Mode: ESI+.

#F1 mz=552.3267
104.106 238 C5H14NO+
136.932 106
155.010 102 C3H8O5P+
173.018 127
184.073 999 C5H15NO4P+
258.109 103 C8H21NO6P+
367.320 226 C23H43O3+
368.325 147
462.283 131
550.388 191
Interpretation: Best ion formula, uncertain: C26H51NO9P+. This scan alone may not settle the call. Retention time: 9.6 min.

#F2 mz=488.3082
146.001 171 C4H5NO3P+
176.991 492 C3H7NaO5P+
184.069 152
313.276 191
354.662 124
445.269 999 C21H43NaO6P+
446.261 261 C20H42NNaO6P+
447.281 229 C21H45NaO6P+
448.292 163
488.311 159 precursor
Interpretation: Tentatively the lipid LPE O-18:1 (C23H48NO6P, [M+Na]+). Retention time: 9.6 min.

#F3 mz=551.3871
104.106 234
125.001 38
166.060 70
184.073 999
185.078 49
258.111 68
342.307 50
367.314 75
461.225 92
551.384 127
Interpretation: Probably LPC 20:1, C28H56NO7P, as [M+H]+. The selected precursor is its M+1 isotope peak. Retention time: 9.6 min.

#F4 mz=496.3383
104.109 105
155.006 135
184.073 324 C5H15NO4P+
313.271 122 C19H37O3+
324.325 286 C21H42NO+
325.336 89
355.321 999 C22H43O3+
356.326 259
358.330 86
496.334 96 precursor
Interpretation: Best ion formula, uncertain: C24H51NO7P+. Likely class: Glycerophospholipids. Retention time: 9.7 min.

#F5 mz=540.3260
104.108 306 C5H14NO+
155.010 233 C3H8O5P+
173.024 154
184.072 999 C5H15NO4P+
185.084 162
267.264 142
355.319 958 C22H43O3+
356.327 187
368.317 162 C22H42NO3+
538.395 187
Interpretation: Tentatively the lipid LPS 19:0 (C25H50NO9P, [M+H]+). This scan alone may not settle the call. Retention time: 9.7 min.

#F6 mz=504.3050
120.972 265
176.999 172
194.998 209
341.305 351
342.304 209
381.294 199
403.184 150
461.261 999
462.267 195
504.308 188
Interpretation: Tentatively the lipid LPE 18:0 (C23H48NO7P, [M+Na]+). Retention time: 9.7 min.

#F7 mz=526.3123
106.048 78
155.012 181
173.020 131 C3H10O6P+
184.072 259 C5H15NO4P+
267.268 99 C18H35O+
341.303 999 C21H41O3+
342.308 246
354.302 119 C21H40NO3+
421.273 66 C21H42O6P+
524.368 67
Interpretation: Tentatively the lipid LPS 18:0 (C24H48NO9P, [M+H]+). Retention time: 10.3 min.

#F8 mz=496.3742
184.073 299 C5H15NO4P+
285.181 117 C12H30O5P+
286.173 96
303.187 103
322.347 999 C22H44N+
323.349 438
340.354 251 C22H46NO+
341.367 121
476.353 115
494.363 247
Interpretation: Best ion formula, uncertain: C25H55NO6P+. Retention time: 10.4 min.

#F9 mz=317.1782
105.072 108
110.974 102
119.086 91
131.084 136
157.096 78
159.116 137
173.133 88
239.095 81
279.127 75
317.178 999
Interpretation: Small ions: 173.133 C13H17+, 159.116 C12H15+, 119.086 C9H11+. No confident formula. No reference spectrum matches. Retention time: 10.4 min.

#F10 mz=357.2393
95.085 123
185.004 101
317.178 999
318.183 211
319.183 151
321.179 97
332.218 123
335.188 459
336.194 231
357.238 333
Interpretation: No confident formula. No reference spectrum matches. Retention time: 10.4 min.

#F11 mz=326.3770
156.943 10
169.105 11
184.204 29
186.220 253 C12H28N+
187.228 25
251.076 10
293.336 11
317.177 25
324.200 12
326.377 999 precursor
Interpretation: [M]+ of C22H48N; a weak lead is Didecyl-dimethylammonium, CCCCCCCCCC[N+](C)(C)CCCCCCCCCC or something close to it. Retention time: 10.4 min.
Possible structures for C22H48N [M]+ (probability): Didecyl-dimethylammonium, CCCCCCCCCC[N+](C)(C)CCCCCCCCCC: 0.58; something else: 0.42

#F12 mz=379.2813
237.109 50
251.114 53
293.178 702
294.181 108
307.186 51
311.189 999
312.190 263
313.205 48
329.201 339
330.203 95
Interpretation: Best ion formula, uncertain: C23H39O4+. This scan alone may not settle the call. Much of the strong signal is not assigned to this ion. Retention time: 10.6 min.

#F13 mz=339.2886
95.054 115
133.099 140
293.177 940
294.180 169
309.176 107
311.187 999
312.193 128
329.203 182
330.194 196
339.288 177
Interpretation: Composition C21H39O3+; not identified further. This scan alone may not settle the call. Much of the strong signal is not assigned to this ion. Retention time: 10.7 min.

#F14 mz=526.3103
155.010 246 C3H8O5P+
173.017 190
184.072 355 C5H15NO4P+
267.264 138
321.210 217
341.304 999 C21H41O3+
342.306 508
354.298 288 C21H40NO3+
376.273 138
524.362 147
Interpretation: Tentatively the lipid LPS 18:0 (C24H48NO9P, [M+H]+). Retention time: 10.7 min.

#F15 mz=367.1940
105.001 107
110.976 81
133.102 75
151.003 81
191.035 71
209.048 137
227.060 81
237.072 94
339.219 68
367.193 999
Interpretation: Small ions: 133.102 C10H13+. No confident formula. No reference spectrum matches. Retention time: 10.8 min.

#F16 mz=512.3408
91.054 73 C7H7+
97.969 97 C3NOS+
107.086 93 C8H11+
131.088 147 C7H15S+
133.104 73 C7H17S+
175.108 84
207.076 62
367.196 999 C20H31O4S+
368.193 284
385.221 78
Interpretation: Best ion formula, uncertain: C28H50NO5S+. This scan alone may not settle the call. Retention time: 10.9 min.

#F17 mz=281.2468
95.085 596 C7H11+
105.069 776 C8H9+
107.085 623 C8H11+
109.101 558 C8H13+
119.085 496 C9H11+
123.116 458 C9H15+
133.101 999 C10H13+
147.117 648 C11H15+
161.132 823
175.148 515
Interpretation: Composition C18H33O2+; not identified further. This scan alone may not settle the call. Retention time: 11.0 min.

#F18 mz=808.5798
124.997 110
146.981 999 C2H5NaO4P+
184.073 560
603.531 300
604.527 140
625.515 827
626.519 200
749.505 737 C41H75NaO8P+
750.507 309
808.580 974 precursor
Interpretation: Tentatively the lipid PC 36:2 (C44H84NO8P, [M+Na]+). This scan alone may not settle the call. Retention time: 11.0 min.

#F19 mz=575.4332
295.191 94 C17H27O4+
301.208 109
313.204 106
319.192 645 C19H27O4+
320.202 141
337.203 999 C19H29O5+
338.210 91
343.203 96
355.216 120
356.223 90
Interpretation: Best ion formula, uncertain: C35H59O6+. This scan alone may not settle the call. Retention time: 11.2 min.

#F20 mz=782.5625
146.982 289
184.073 999 C5H15NO4P+
577.521 167
597.485 145
599.498 157
721.482 103
723.491 153 C41H72O8P+
724.490 104 C40H71NO8P+
780.544 198
782.567 246 precursor
Interpretation: Best ion formula, uncertain: C44H81NO8P+. Retention time: 11.3 min.

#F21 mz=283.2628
93.072 463
107.085 626 C8H11+
109.101 555 C8H13+
121.101 732 C9H13+
135.117 741 C10H15+
139.112 526 C9H15O+
149.131 999 C11H17+
163.147 726
191.177 421
247.239 471
Interpretation: Best ion formula, uncertain: C18H35O2+. This scan alone may not settle the call. Retention time: 11.5 min.

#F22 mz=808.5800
146.982 885 C2H5NaO4P+
184.073 485
603.531 313
604.540 118
625.515 630
626.520 285
749.507 609 C41H75NaO8P+
750.506 340 C40H74NNaO8P+
751.510 134
808.579 999 precursor
Interpretation: Probably PC 36:2, C44H84NO8P, as [M+Na]+. This scan alone may not settle the call. Retention time: 11.5 min.

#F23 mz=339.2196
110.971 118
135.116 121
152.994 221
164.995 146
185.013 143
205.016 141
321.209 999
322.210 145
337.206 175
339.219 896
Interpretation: Mass differences fit H2O to 321.209. No confident formula. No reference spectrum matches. Retention time: 11.6 min.

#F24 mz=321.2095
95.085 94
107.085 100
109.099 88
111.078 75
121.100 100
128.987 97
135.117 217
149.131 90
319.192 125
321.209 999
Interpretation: Small ions: 135.117 C10H15+, 95.085 C7H11+. Candidate ion formulas, none certain: C16H33O4S+ (44% of fragment height). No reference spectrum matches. Retention time: 11.6 min.

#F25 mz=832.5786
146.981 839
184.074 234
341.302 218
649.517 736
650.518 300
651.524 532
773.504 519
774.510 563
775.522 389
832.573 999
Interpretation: Mass differences fit C3H9N to 773.504. No confident formula. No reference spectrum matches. Retention time: 11.6 min.

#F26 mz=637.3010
337.026 273
353.243 363
393.087 412
469.116 262 C11H22N6NaO13+
525.181 311
526.186 231
527.189 168 C15H32N6NaO13+
581.242 999 C19H38N6NaO13+
582.243 327
637.300 247 precursor
Interpretation: Best ion formula, uncertain: C23H46N6NaO13+. This scan alone may not settle the call. Retention time: 11.7 min.
Possible structures for C23H46N6O13 [M+Na]+ (probability): Neomycin, NCC1OC(OC2C(CO)OC(OC3C(O)C(N)CC(N)C3OC3OC(CN)C(O)C(O)C3N)C2O)C(N)C(O)C1O: 0.19; something else: 0.81

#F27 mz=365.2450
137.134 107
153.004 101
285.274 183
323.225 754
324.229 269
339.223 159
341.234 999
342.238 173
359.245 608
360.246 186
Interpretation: Composition C23H34NaO2+; not identified further. Another ion of the same compound would help confirm this. Much of the strong signal is not assigned to this ion. Retention time: 12.1 min.

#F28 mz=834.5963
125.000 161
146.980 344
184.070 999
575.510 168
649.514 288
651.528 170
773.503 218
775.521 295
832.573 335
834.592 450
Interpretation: Best ion formula, uncertain: C48H85NO8P+. Retention time: 12.2 min.

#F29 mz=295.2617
93.071 569
95.086 569 C7H11+
105.069 580 C8H9+
109.100 587 C8H13+
119.085 529 C9H11+
133.103 501
147.117 639 C11H15+
161.133 999 C12H17+
175.147 454
245.227 636 C18H29+
Interpretation: Tentatively the lipid FA 18:2 methyl ester (C19H34O2, [M+H]+). Retention time: 12.3 min.

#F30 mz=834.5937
146.984 95 C4H4O4P+
184.072 999 C5H15NO4P+
185.076 146
575.493 104
649.519 150
650.506 79
651.524 182
773.498 75
832.588 76
834.587 184
Interpretation: Tentatively the lipid PC 40:6 (C48H84NO8P, [M+H]+). Retention time: 12.5 min.

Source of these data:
Organism: Mus musculus
Mass spectrometer: maXis
Preparation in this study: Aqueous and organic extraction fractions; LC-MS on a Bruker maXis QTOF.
This injection: extract: aqueous
Study: Mouse dataset
